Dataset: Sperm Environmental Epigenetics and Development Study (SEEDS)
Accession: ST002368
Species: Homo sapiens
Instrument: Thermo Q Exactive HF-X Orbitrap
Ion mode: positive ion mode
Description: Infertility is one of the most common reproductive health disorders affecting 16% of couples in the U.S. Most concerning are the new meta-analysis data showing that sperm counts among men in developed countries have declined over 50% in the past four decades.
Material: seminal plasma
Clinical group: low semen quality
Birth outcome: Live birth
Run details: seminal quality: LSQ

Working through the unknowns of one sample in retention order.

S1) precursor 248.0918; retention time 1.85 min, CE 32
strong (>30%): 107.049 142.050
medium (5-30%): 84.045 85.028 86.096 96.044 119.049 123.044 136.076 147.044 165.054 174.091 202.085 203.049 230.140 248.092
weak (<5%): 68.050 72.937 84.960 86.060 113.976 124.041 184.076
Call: By mass alone: 142.050 C6H8NO3+, 136.076 C8H10NO+, 123.044 C7H7O2+, 107.049 C7H7O+, 96.044 C5H6NO+, 85.028 C4H5O2+, 84.045 C4H6NO+. No confident formula. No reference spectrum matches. The spectrum may be mixed.

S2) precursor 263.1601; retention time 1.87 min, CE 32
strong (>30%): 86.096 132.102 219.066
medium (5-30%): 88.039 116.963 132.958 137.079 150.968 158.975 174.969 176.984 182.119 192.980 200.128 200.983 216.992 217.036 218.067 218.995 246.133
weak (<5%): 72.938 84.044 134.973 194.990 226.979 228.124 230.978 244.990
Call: Best ion formula, uncertain: C11H23N2O5+. Another ion of the same compound would help confirm this. (p = 0.86) The spectrum may be mixed.
Fragment ions: m/z 246.133 C11H20NO5+ (loss of NH3); m/z 200.128 C10H18NO3+ (loss of CH5NO2); m/z 132.102 C6H14NO2+; m/z 88.039 C3H6NO2+; m/z 86.096 C5H12N+

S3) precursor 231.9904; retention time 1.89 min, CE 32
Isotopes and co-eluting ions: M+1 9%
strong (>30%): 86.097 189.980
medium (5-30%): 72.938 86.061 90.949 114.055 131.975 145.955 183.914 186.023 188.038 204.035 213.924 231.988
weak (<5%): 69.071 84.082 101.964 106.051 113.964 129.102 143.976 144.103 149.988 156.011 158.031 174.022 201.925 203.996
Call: Mass differences fit C2H2O to 189.980. No confident formula. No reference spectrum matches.

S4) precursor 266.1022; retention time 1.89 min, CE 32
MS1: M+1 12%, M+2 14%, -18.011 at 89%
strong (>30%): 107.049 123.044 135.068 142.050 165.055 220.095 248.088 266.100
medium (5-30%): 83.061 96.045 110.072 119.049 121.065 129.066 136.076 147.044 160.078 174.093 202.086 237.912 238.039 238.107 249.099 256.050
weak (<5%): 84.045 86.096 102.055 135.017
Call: Likely formula C13H15NO5 ([M+H]+, ion C13H16NO5+). Class: Carboxylic acids and derivatives. (p = 0.86).
Fragment ions: m/z 266.100 C13H16NO5+ precursor; m/z 238.107 C12H16NO4+ (loss of CO); m/z 202.086 C12H12NO2+ (loss of CH2O2 + H2O); m/z 165.055 C9H9O3+; m/z 147.044 C9H7O2+; m/z 142.050 C6H8NO3+; m/z 136.076 C8H10NO+; m/z 135.068 C8H9NO+•; m/z 123.044 C7H7O2+; m/z 121.065 C8H9O+; m/z 119.049 C8H7O+; m/z 107.049 C7H7O+; m/z 102.055 C4H8NO2+; m/z 96.045 C5H6NO+; m/z 86.096 C5H12N+; m/z 84.045 C4H6NO+

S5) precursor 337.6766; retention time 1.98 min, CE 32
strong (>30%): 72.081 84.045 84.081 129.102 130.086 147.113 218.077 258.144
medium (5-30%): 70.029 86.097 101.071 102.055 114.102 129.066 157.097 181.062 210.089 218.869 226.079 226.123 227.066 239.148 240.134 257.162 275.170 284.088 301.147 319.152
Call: By mass alone: 129.102 C6H13N2O+, 129.066 C5H9N2O2+, 102.055 C4H8NO2+, 101.071 C4H9N2O+, 86.097 C5H12N+, 84.081 C5H10N+, 84.045 C4H6NO+, 72.081 C4H10N+, 70.029 C3H4NO+. No confident formula. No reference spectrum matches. The spectrum may be mixed.

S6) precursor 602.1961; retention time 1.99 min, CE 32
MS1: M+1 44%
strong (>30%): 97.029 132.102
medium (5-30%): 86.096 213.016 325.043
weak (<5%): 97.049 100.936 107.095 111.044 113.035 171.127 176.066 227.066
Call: By mass alone: 132.102 C6H14NO2+, 97.029 C5H5O2+, 86.096 C5H12N+. Ranked ion formulas (unconfirmed): C32H32N3O7S+, score 0.19. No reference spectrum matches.

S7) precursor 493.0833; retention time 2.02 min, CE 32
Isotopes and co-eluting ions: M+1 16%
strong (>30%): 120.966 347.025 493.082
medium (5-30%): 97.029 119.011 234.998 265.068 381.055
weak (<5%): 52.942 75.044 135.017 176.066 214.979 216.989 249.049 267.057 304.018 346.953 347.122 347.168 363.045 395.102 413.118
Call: Likely formula C15H23N2O13P ([M+Na]+, ion C15H23N2NaO13P+).

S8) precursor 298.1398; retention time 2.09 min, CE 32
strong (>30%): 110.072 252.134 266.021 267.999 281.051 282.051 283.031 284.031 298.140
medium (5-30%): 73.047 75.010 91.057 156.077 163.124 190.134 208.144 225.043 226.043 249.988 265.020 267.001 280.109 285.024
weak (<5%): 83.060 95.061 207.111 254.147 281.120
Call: Mass differences fit CH2O2 to 252.134. By mass alone: 163.124 C10H15N2+, 156.077 C6H10N3O2+, 110.072 C5H8N3+, 95.061 C5H7N2+. No confident formula. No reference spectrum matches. The spectrum may be mixed.

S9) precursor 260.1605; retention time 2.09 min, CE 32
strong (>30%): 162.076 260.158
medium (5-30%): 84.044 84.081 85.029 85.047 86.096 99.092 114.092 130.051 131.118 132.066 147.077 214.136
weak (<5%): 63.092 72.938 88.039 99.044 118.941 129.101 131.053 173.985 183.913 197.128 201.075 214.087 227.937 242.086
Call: By mass alone: 162.076 C6H12NO4+, 132.066 C5H10NO3+, 131.118 C6H15N2O+, 114.092 C6H12NO+, 99.092 C5H11N2+, 88.039 C3H6NO2+, 86.096 C5H12N+, 85.029 C4H5O2+, 84.081 C5H10N+, 84.044 C4H6NO+. Ranked ion formulas (unconfirmed): C11H22N3O4+, score 0.40. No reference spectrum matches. The spectrum may be mixed.

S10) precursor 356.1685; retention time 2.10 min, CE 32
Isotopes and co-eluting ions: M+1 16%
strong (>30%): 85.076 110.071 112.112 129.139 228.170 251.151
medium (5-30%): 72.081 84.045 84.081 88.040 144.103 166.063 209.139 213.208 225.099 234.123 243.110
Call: By mass alone: 129.139 C7H17N2+, 112.112 C7H14N+, 110.071 C5H8N3+, 88.040 C3H6NO2+, 85.076 C4H9N2+, 84.081 C5H10N+, 84.045 C4H6NO+, 72.081 C4H10N+. No confident formula. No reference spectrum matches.

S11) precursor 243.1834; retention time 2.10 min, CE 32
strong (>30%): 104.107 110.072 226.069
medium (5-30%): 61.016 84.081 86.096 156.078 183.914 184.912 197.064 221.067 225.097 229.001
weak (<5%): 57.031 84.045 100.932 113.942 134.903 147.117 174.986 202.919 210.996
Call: By mass alone: 110.072 C5H8N3+, 104.107 C5H14NO+, 86.096 C5H12N+, 84.081 C5H10N+. No confident formula. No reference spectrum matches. The spectrum may be mixed.

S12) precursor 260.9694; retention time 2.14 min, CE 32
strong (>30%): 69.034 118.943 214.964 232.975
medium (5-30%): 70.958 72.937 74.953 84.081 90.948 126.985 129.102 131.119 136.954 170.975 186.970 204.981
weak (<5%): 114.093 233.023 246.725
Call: Mass differences fit CO to 232.975, CH2O2 to 214.964, C2H2O3 to 186.970. No confident formula. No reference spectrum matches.

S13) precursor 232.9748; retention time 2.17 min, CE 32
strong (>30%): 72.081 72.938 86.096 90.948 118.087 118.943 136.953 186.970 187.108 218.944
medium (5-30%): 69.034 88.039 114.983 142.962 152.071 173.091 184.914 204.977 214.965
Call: Mass differences fit CH2O2 to 186.970. No confident formula. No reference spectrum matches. The spectrum may be mixed.

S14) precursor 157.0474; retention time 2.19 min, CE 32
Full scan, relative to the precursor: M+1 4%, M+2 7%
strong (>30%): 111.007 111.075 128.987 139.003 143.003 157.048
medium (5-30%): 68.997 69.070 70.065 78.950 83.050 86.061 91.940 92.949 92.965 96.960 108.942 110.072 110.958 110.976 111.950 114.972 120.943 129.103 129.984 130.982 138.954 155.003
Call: By mass alone: 111.007 C5H3O3+. No confident formula. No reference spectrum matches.

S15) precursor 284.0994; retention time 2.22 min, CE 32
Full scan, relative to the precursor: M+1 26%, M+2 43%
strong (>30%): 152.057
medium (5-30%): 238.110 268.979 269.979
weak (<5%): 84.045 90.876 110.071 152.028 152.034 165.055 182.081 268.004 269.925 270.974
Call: Likely formula C10H13N5O5 ([M+H]+, ion C10H14N5O5+). Class: Purine nucleosides. (p = 0.81).
Candidates for C10H13N5O5 [M+H]+, with the chance of each: Guanosine, Nc1nc2c(ncn2C2OC(CO)C(O)C2O)c(=O)[nH]1 0.16; Crotonoside, Nc1nc(O)nc2c1ncn2C1OC(CO)C(O)C1O 0.04; 9-pentofuranosyl-9H-purin-6-amine 1-oxide, N=c1c2ncn(C3OC(CO)C(O)C3O)c2ncn1O 0.03; none of these 0.77
Fragment ions: m/z 152.057 C5H6N5O+; m/z 110.071 C5H8N3+

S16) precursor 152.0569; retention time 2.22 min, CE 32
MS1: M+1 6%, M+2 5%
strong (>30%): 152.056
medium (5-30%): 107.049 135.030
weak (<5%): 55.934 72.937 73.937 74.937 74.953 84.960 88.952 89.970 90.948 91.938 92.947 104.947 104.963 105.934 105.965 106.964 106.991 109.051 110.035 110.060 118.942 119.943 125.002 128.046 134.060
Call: Best ion formula, uncertain: C5H6N5O+. This spectrum alone may not be enough to confirm it.

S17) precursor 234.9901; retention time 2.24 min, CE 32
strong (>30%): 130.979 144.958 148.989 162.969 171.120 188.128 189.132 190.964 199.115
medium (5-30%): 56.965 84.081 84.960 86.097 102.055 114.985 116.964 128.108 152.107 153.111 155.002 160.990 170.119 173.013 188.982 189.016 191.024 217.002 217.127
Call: Mass differences fit C3H2O3 to 148.989. No confident formula. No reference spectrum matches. The spectrum may be mixed.

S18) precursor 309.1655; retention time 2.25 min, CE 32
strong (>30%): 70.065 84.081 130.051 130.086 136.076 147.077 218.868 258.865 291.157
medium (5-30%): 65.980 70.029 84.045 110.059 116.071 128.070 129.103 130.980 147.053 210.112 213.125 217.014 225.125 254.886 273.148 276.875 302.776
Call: By mass alone: 147.077 C5H11N2O3+, 130.086 C6H12NO2+, 128.070 C6H10NO2+, 116.071 C5H10NO2+, 84.081 C5H10N+, 84.045 C4H6NO+, 70.065 C4H8N+, 70.029 C3H4NO+. No confident formula. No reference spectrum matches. The spectrum may be mixed.

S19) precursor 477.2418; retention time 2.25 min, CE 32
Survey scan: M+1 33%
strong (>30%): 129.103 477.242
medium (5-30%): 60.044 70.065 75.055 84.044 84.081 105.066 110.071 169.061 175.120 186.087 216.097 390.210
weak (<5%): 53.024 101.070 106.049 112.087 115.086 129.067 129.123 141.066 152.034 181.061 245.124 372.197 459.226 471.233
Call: By mass alone: 169.061 C7H9N2O3+, 141.066 C6H9N2O2+, 129.103 C6H13N2O+, 115.086 C5H11N2O+, 112.087 C5H10N3+, 110.071 C5H8N3+, 105.066 C3H9N2O2+, 84.081 C5H10N+, 84.044 C4H6NO+, 75.055 C2H7N2O+, 70.065 C4H8N+, 60.044 C2H6NO+. No confident formula. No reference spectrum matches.
